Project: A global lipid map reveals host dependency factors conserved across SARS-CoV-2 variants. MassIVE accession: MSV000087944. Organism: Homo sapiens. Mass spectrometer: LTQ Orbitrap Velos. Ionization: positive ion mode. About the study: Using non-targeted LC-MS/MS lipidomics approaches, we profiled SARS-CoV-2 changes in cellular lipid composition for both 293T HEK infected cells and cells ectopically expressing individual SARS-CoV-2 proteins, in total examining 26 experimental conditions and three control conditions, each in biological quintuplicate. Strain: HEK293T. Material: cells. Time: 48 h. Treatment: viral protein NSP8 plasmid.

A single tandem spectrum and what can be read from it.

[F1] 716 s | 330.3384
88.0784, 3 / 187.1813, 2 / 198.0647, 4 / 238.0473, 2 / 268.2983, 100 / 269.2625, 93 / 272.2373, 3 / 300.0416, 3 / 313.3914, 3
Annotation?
Best ion formula, uncertain: C20H44NO2+.
